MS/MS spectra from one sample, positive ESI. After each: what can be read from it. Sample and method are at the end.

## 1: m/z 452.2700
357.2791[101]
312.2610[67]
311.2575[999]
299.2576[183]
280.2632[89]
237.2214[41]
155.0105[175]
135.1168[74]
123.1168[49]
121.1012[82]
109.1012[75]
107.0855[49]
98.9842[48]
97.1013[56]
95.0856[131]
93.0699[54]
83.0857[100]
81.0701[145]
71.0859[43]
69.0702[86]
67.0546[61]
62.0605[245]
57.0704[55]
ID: Low-mass fragments fit 135.1168 C10H15+, 121.1012 C9H13+, 109.1012 C8H13+, 97.1013 C7H13+, 95.0856 C7H11+, 93.0699 C7H9+, 83.0857 C6H11+, 81.0701 C6H9+, 69.0702 C5H9+, 67.0546 C5H7+, 62.0605 C2H8NO+, 57.0704 C4H9+. Eluted at 297 s.

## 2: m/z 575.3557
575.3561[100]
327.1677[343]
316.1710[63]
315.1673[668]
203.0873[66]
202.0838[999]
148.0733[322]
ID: Tentative composition C31H52NaO8+. Another ion of the same compound would help confirm this. Estimated probability 0.53. Eluted at 298 s.

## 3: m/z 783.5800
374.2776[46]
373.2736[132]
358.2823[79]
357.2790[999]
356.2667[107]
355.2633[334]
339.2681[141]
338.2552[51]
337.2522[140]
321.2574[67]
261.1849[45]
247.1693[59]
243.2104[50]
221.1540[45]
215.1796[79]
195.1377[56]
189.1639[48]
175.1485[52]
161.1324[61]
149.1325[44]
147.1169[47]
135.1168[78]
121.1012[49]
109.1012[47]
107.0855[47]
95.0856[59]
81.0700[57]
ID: Tentative composition C48H79O8+. Estimated probability 0.58. Eluted at 300 s.
Possible structures for C48H78O8 [M+H]+ (probability): CC(CCC(=O)O)C1CCC2C3C(O)CC4CC(OC(=O)CCC(C)C5CCC6C7C(O)CC8CC(O)CCC8(C)C7CC(O)C56C)CCC4(C)C3CCC12C: 0.08 | CC(CCC(=O)OC1CCC2(C)C(C1)CC(O)C1C2CC(O)C2(C)C(C(C)CCC(=O)O)CCC12)C1CCC2C3CCC4CC(O)CCC4(C)C3CC(O)C12C: 0.03 | something else: 0.89
Assigned peaks: 373.2736 = C24H37O3+ | 357.2790 = C24H37O2+ | 355.2633 = C24H35O2+ | 339.2681 = C24H35O+ | 337.2522 = C24H33O+ | 321.2574 = C24H33+ | 261.1849 = C17H25O2+ | 247.1693 = C16H23O2+ | 243.2104 = C18H27+ | 221.1540 = C14H21O2+ | 215.1796 = C16H23+ | 195.1377 = C12H19O2+ | 189.1639 = C14H21+ | 175.1485 = C13H19+ | 161.1324 = C12H17+ | 149.1325 = C11H17+ | 147.1169 = C11H15+ | 135.1168 = C10H15+ | 121.1012 = C9H13+ | 109.1012 = C8H13+ | 107.0855 = C8H11+ | 95.0856 = C7H11+ | 81.0700 = C6H9+

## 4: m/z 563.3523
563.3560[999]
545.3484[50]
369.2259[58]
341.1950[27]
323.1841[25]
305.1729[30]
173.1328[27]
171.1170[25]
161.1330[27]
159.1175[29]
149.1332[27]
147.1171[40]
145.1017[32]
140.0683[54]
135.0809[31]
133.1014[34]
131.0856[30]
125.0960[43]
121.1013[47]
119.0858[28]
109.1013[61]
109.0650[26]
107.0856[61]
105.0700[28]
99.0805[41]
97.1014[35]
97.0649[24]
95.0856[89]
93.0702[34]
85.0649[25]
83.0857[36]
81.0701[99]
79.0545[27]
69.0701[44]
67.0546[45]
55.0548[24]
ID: Low-mass fragments fit 173.1328 C13H17+, 171.1170 C13H15+, 161.1330 C12H17+, 159.1175 C12H15+, 149.1332 C11H17+, 147.1171 C11H15+, 145.1017 C11H13+, 135.0809 C9H11O+, 133.1014 C10H13+, 131.0856 C10H11+, 125.0960 C8H13O+, 121.1013 C9H13+, 119.0858 C9H11+, 109.1013 C8H13+, 109.0650 C7H9O+, 107.0856 C8H11+, 105.0700 C8H9+, 99.0805 C6H11O+, 97.1014 C7H13+, 97.0649 C6H9O+, 95.0856 C7H11+, 93.0702 C7H9+, 85.0649 C5H9O+, 83.0857 C6H11+, 81.0701 C6H9+, 79.0545 C6H7+, 69.0701 C5H9+, 67.0546 C5H7+, 55.0548 C4H7+. Tentative formulas, best first: C27H51N2O10+, score 0.19. Eluted at 297 s.

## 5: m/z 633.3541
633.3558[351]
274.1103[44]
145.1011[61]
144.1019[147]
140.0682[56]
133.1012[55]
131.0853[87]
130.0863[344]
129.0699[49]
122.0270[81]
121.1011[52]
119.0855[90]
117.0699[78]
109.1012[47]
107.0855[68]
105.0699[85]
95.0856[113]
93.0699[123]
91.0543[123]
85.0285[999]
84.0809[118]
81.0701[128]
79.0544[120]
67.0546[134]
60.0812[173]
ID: Low-mass fragments fit 145.1011 C11H13+, 144.1019 C7H14NO2+, 133.1012 C10H13+, 131.0853 C10H11+, 130.0863 C6H12NO2+, 121.1011 C9H13+, 119.0855 C9H11+, 117.0699 C9H9+, 107.0855 C8H11+, 105.0699 C8H9+, 95.0856 C7H11+, 93.0699 C7H9+, 91.0543 C7H7+, 85.0285 C4H5O2+, 84.0809 C5H10N+, 81.0701 C6H9+, 79.0544 C6H7+, 67.0546 C5H7+, 60.0812 C3H10N+. Commonly read as 85.0285 (the acylcarnitine marker), though other structures fit. Eluted at 296 s.

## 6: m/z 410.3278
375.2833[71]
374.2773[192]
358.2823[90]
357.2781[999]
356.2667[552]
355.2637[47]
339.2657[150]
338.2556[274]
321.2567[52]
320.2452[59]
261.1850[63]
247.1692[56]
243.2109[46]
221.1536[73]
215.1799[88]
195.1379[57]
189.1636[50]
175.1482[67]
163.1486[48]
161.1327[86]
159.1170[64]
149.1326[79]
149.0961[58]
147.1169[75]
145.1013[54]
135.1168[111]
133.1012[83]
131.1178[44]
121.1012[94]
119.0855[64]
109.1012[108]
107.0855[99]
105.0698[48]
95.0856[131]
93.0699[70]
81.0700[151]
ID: [M+NH4]+ of C24H40O4; probably Deoxycholic acid, CC(CCC(=O)O)C1CCC2C3CCC4CC(O)CCC4(C)C3CC(O)C12C or a near isomer. Likely class: Steroids and steroid derivatives. Estimated probability 0.81. Eluted at 298 s.
Possible structures for C24H40O4 [M+NH4]+ (probability): Deoxycholic acid, CC(CCC(=O)O)C1CCC2C3CCC4CC(O)CCC4(C)C3CC(O)C12C: 0.39 | Hyodeoxycholic acid, CC(CCC(=O)O)C1CCC2C3CC(O)C4CC(O)CCC4(C)C3CCC12C: 0.08 | ChenoDeoxyCholic acid, CC(CCC(=O)O)C1CCC2C3C(O)CC4CC(O)CCC4(C)C3CCC12C: 0.08 | CC(CCC(=O)O)C1CCC2C3CCC4CC(O)CCC4(C)C3C(O)CC12C: 0.04 | 11beta,12beta-Dihydroxy-5beta-cholan-24-oic Acid, CC(CCC(=O)O)C1CCC2C3CCC4CCCCC4(C)C3C(O)C(O)C12C: 0.04 | something else: 0.37
Assigned peaks: 357.2781 = C24H37O2+ (2 H2O + NH3 lost) | 321.2567 = C24H33+ (H11NO4 lost) | 221.1536 = C14H21O2+ | 215.1799 = C16H23+ | 195.1379 = C12H19O2+ | 189.1636 = C14H21+ | 175.1482 = C13H19+ | 163.1486 = C12H19+ | 161.1327 = C12H17+ | 159.1170 = C12H15+ | 149.1326 = C11H17+ | 149.0961 = C10H13O+ | 147.1169 = C11H15+ | 145.1013 = C11H13+ | 135.1168 = C10H15+ | 133.1012 = C10H13+ | 121.1012 = C9H13+ | 119.0855 = C9H11+ | 109.1012 = C8H13+ | 107.0855 = C8H11+ | 105.0698 = C8H9+ | 95.0856 = C7H11+ | 93.0699 = C7H9+ | 81.0700 = C6H9+

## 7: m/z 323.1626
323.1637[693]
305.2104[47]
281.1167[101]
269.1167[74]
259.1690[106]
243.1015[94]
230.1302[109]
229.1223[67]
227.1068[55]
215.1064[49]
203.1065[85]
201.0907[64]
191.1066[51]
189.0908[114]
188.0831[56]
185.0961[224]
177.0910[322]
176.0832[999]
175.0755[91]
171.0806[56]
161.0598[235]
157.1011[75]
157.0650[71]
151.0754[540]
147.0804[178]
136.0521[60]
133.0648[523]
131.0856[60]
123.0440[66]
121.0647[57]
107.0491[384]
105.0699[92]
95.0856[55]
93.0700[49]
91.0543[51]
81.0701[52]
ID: Losses from the precursor: C3H6 to 281.1167. Low-mass fragments fit 157.1011 C12H13+, 131.0856 C10H11+, 123.0440 C7H7O2+, 121.0647 C8H9O+, 107.0491 C7H7O+, 105.0699 C8H9+, 95.0856 C7H11+, 91.0543 C7H7+, 81.0701 C6H9+. Tentative formulas, best first: C21H23O3+, score 0.47. Eluted at 295 s.

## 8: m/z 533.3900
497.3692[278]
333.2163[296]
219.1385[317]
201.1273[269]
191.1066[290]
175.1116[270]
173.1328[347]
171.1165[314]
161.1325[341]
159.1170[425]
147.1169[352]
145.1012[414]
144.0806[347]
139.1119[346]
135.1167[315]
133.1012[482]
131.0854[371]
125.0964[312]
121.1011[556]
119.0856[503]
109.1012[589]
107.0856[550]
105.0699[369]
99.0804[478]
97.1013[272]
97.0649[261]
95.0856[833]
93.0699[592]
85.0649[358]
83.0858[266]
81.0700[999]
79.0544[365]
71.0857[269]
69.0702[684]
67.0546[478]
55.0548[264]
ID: Losses from the precursor: 2 H2O to 497.3692. Low-mass fragments fit 173.1328 C13H17+, 171.1165 C13H15+, 161.1325 C12H17+, 159.1170 C12H15+, 147.1169 C11H15+, 145.1012 C11H13+, 144.0806 C10H10N+, 139.1119 C9H15O+, 135.1167 C10H15+, 133.1012 C10H13+, 131.0854 C10H11+, 125.0964 C8H13O+, 121.1011 C9H13+, 119.0856 C9H11+, 109.1012 C8H13+, 107.0856 C8H11+, 105.0699 C8H9+, 99.0804 C6H11O+, 97.1013 C7H13+, 97.0649 C6H9O+, 95.0856 C7H11+, 93.0699 C7H9+, 85.0649 C5H9O+, 83.0858 C6H11+, 81.0700 C6H9+, 79.0544 C6H7+, 71.0857 C5H11+, 69.0702 C5H9+, 67.0546 C5H7+, 55.0548 C4H7+. Tentative formulas, best first: C26H53N4O7+, score 0.22. Eluted at 300 s.

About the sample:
Source: Homo sapiens
MS platform: Q Exactive
Study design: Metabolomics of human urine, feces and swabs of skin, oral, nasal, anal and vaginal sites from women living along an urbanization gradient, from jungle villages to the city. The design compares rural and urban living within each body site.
Sample metadata: clinical group: healthy; extract: ethanol-water (9:1); method: C18 positive ESI, Q Exactive; material: feces
Study: Amerindians UrbanizationGradient
Accession: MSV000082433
